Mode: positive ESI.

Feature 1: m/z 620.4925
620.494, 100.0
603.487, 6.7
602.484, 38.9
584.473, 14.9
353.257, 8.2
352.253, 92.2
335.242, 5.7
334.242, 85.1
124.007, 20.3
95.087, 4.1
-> No confident formula. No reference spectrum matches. tR 1.1 min.

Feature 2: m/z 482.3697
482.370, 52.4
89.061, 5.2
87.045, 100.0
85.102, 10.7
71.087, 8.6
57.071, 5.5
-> Low-mass fragments fit 89.061 C4H9O2+, 87.045 C4H7O2+, 85.102 C6H13+. No confident formula. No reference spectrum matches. tR 1.2 min.

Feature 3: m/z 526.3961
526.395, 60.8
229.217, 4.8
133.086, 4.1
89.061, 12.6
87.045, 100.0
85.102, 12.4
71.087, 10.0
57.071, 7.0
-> Low-mass fragments fit 89.061 C4H9O2+, 87.045 C4H7O2+, 85.102 C6H13+. No confident formula. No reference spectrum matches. tR 1.2 min.

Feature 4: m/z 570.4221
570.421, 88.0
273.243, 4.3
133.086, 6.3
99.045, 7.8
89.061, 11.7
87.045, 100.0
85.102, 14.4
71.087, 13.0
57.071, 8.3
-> Low-mass fragments fit 133.086 C6H13O3+, 99.045 C5H7O2+, 89.061 C4H9O2+, 87.045 C4H7O2+, 85.102 C6H13+. No confident formula. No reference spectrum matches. tR 1.2 min.

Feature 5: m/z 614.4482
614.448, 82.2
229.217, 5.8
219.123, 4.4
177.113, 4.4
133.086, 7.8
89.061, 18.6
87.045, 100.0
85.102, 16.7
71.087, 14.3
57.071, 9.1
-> Low-mass fragments fit 133.086 C6H13O3+, 89.061 C4H9O2+, 87.045 C4H7O2+, 85.102 C6H13+. Often a marker: 89.061 (polyethylene glycol unit); isomers are possible. No confident formula. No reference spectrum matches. tR 1.2 min.

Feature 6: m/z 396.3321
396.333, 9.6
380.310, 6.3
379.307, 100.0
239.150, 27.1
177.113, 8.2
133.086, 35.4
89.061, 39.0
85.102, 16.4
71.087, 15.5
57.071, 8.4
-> Low-mass fragments fit 133.086 C6H13O3+, 89.061 C4H9O2+, 85.102 C6H13+. Often a marker: 133.086 (polyethylene glycol unit), 89.061 (polyethylene glycol unit); isomers are possible. No confident formula. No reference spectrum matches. tR 1.2 min.

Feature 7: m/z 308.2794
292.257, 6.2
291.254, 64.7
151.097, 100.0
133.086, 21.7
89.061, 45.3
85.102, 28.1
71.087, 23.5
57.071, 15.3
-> Low-mass fragments fit 89.061 C4H9O2+, 85.102 C6H13+. Often a marker: 89.061 (polyethylene glycol unit); isomers are possible. No confident formula. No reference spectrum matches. tR 1.2 min.

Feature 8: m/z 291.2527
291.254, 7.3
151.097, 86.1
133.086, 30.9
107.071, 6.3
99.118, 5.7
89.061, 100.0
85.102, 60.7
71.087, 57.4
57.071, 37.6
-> Low-mass fragments fit 151.097 C6H15O4+, 133.086 C6H13O3+, 107.071 C4H11O3+, 99.118 C7H15+, 89.061 C4H9O2+, 85.102 C6H13+. Often a marker: 133.086 (polyethylene glycol unit), 89.061 (polyethylene glycol unit); isomers are possible. No confident formula. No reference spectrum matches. tR 1.2 min.

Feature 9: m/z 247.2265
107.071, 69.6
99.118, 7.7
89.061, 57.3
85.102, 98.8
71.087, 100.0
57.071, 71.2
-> Low-mass fragments fit 107.071 C4H11O3+, 99.118 C7H15+, 89.061 C4H9O2+, 85.102 C6H13+. Often a marker: 89.061 (polyethylene glycol unit); isomers are possible. No confident formula. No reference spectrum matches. tR 1.2 min.

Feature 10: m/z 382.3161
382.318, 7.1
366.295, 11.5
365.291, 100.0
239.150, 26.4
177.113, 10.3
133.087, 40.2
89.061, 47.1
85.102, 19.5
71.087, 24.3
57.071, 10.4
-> Low-mass fragments fit 133.087 C6H13O3+, 89.061 C4H9O2+, 85.102 C6H13+. Often a marker: 133.087 (polyethylene glycol unit), 89.061 (polyethylene glycol unit); isomers are possible. No confident formula. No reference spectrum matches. tR 1.3 min.

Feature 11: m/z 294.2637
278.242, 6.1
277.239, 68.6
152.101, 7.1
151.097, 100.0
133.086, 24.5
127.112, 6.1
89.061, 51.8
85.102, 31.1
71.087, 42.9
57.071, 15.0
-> Low-mass fragments fit 151.097 C6H15O4+, 89.061 C4H9O2+, 85.102 C6H13+. Often a marker: 89.061 (polyethylene glycol unit); isomers are possible. No confident formula. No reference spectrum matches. tR 1.3 min.

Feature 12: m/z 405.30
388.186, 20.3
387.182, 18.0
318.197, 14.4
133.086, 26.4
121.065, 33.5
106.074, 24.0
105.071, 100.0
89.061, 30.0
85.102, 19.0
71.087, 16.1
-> Low-mass fragments fit 133.086 C6H13O3+, 121.065 C8H9O+, 105.071 C8H9+, 89.061 C4H9O2+, 85.102 C6H13+. Often a marker: 133.086 (polyethylene glycol unit), 89.061 (polyethylene glycol unit); isomers are possible. No confident formula. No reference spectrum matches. tR 1.3 min.

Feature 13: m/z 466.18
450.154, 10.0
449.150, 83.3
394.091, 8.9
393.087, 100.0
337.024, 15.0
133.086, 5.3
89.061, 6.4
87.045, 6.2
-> Low-mass fragments fit 133.086 C6H13O3+, 89.061 C4H9O2+, 87.045 C4H7O2+. No confident formula. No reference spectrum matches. tR 1.3 min.

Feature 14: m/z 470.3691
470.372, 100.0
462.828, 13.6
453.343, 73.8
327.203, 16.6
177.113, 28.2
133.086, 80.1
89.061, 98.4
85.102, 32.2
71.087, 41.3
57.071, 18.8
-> Low-mass fragments fit 133.086 C6H13O3+, 89.061 C4H9O2+, 85.102 C6H13+. Often a marker: 133.086 (polyethylene glycol unit), 89.061 (polyethylene glycol unit); isomers are possible. No confident formula. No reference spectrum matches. tR 1.3 min.

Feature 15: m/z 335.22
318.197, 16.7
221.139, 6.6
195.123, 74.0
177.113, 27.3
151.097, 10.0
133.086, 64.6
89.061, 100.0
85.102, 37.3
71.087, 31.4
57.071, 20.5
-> Low-mass fragments fit 151.097 C6H15O4+, 133.086 C6H13O3+, 89.061 C4H9O2+, 85.102 C6H13+. Often a marker: 133.086 (polyethylene glycol unit), 89.061 (polyethylene glycol unit); isomers are possible. No confident formula. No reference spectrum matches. tR 1.5 min.

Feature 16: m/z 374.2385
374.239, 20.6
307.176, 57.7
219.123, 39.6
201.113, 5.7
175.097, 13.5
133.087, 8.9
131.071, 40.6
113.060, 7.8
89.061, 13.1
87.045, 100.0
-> Low-mass fragments fit 133.087 C6H13O3+, 131.071 C6H11O3+, 113.060 C6H9O2+, 89.061 C4H9O2+, 87.045 C4H7O2+. No confident formula. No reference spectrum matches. tR 1.5 min.

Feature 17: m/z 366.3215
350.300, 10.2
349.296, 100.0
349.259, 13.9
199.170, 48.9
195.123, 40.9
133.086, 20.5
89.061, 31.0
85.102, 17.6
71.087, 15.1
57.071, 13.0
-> Low-mass fragments fit 133.086 C6H13O3+, 89.061 C4H9O2+, 85.102 C6H13+. Often a marker: 133.086 (polyethylene glycol unit), 89.061 (polyethylene glycol unit); isomers are possible. No confident formula. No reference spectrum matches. tR 1.5 min.

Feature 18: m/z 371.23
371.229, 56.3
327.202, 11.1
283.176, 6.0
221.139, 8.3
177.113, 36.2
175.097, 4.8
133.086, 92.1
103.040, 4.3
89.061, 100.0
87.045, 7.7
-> Low-mass fragments fit 133.086 C6H13O3+, 89.061 C4H9O2+, 87.045 C4H7O2+. Often a marker: 133.086 (polyethylene glycol unit), 89.061 (polyethylene glycol unit); isomers are possible. No confident formula. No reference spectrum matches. tR 1.5 min.

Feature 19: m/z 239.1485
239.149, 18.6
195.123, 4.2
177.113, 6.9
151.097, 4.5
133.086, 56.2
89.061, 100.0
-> Low-mass fragments fit 133.086 C6H13O3+, 89.061 C4H9O2+. Often a marker: 133.086 (polyethylene glycol unit), 89.061 (polyethylene glycol unit); isomers are possible. No confident formula. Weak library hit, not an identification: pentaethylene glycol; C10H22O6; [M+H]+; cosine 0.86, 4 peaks. tR 1.5 min.

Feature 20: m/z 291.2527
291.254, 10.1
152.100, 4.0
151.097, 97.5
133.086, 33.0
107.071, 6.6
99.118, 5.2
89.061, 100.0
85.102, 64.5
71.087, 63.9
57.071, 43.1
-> Low-mass fragments fit 151.097 C6H15O4+, 133.086 C6H13O3+, 107.071 C4H11O3+, 99.118 C7H15+, 89.061 C4H9O2+, 85.102 C6H13+. Often a marker: 133.086 (polyethylene glycol unit), 89.061 (polyethylene glycol unit); isomers are possible. No confident formula. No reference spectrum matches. tR 1.6 min.

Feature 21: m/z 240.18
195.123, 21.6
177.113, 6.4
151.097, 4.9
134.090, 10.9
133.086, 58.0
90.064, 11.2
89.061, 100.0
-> No confident formula. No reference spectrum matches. tR 1.6 min.

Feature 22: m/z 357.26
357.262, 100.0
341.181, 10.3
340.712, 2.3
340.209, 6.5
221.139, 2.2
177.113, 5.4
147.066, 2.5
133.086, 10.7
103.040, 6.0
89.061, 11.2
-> Low-mass fragments fit 133.086 C6H13O3+, 103.040 C4H7O3+, 89.061 C4H9O2+. Often a marker: 133.086 (polyethylene glycol unit), 89.061 (polyethylene glycol unit); isomers are possible. No confident formula. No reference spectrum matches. tR 1.6 min.

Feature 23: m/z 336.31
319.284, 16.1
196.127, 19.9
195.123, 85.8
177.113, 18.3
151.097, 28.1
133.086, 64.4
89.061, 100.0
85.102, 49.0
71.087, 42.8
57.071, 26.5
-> Low-mass fragments fit 151.097 C6H15O4+, 133.086 C6H13O3+, 89.061 C4H9O2+, 85.102 C6H13+. Often a marker: 133.086 (polyethylene glycol unit), 89.061 (polyethylene glycol unit); isomers are possible. No confident formula. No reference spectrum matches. tR 1.6 min.

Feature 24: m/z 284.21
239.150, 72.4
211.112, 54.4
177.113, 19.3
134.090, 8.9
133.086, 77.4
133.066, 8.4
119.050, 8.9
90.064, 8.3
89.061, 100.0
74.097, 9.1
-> No confident formula. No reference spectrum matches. tR 1.7 min.

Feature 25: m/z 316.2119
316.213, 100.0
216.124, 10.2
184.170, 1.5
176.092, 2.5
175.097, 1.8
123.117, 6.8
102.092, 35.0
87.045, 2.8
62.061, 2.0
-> Low-mass fragments fit 123.117 C9H15+, 102.092 C5H12NO+, 87.045 C4H7O2+. No confident formula. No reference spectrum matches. tR 1.7 min.

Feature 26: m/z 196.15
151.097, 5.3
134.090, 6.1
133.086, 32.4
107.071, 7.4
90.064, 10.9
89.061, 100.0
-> No confident formula. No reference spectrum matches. tR 1.7 min.

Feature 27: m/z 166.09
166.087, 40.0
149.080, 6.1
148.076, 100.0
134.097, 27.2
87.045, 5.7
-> No confident formula. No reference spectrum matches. tR 1.8 min.

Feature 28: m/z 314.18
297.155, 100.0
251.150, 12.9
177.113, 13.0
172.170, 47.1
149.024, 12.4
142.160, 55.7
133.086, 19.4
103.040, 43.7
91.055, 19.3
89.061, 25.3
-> Low-mass fragments fit 172.170 C10H22NO+, 142.160 C9H20N+, 133.086 C6H13O3+, 103.040 C4H7O3+, 91.055 C7H7+, 89.061 C4H9O2+. Often a marker: 133.086 (polyethylene glycol unit), 91.055 (benzyl or tropylium), 89.061 (polyethylene glycol unit); isomers are possible. No confident formula. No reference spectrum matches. tR 1.8 min.

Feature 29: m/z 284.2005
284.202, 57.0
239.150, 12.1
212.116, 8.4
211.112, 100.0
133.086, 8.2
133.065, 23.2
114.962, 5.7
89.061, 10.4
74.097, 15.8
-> No confident formula. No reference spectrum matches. tR 1.9 min.

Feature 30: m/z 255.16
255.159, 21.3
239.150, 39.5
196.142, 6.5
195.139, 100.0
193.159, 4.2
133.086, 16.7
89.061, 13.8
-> Low-mass fragments fit 133.086 C6H13O3+, 89.061 C4H9O2+. Often a marker: 133.086 (polyethylene glycol unit); isomers are possible. No confident formula. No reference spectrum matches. tR 1.9 min.

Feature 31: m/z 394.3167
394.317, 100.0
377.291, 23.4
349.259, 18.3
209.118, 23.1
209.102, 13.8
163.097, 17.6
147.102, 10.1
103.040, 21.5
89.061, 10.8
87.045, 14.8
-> Low-mass fragments fit 147.102 C7H15O3+, 103.040 C4H7O3+, 89.061 C4H9O2+, 87.045 C4H7O2+. Often a marker: 89.061 (polyethylene glycol unit); isomers are possible. No confident formula. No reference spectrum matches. tR 1.9 min.

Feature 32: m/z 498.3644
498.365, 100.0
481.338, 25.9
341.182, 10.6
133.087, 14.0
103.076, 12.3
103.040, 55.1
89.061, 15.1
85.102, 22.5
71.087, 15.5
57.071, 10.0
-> Low-mass fragments fit 133.087 C6H13O3+, 103.076 C5H11O2+, 103.040 C4H7O3+, 89.061 C4H9O2+, 85.102 C6H13+. Often a marker: 133.087 (polyethylene glycol unit), 89.061 (polyethylene glycol unit); isomers are possible. No confident formula. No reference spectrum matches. tR 1.9 min.

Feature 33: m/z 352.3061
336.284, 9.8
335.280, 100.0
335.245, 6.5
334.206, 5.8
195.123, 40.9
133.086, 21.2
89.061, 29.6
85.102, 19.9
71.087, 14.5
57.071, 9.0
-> Low-mass fragments fit 133.086 C6H13O3+, 89.061 C4H9O2+, 85.102 C6H13+. Often a marker: 133.086 (polyethylene glycol unit), 89.061 (polyethylene glycol unit); isomers are possible. No confident formula. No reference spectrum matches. tR 2.0 min.

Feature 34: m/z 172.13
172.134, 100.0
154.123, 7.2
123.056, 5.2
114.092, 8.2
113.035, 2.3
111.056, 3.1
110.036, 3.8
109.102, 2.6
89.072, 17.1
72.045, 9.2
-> No confident formula. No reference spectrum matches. tR 2.0 min.

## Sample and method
Organism: Avena barbata
Mass spectrometer: Q Exactive
Preparation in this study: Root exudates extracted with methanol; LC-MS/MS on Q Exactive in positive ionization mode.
Method: positive mode, MS/MS, Q Exactive
Setting: hydroponic culture
Material: root exudate
Time: 12 weeks
Extract: methanol
Dataset: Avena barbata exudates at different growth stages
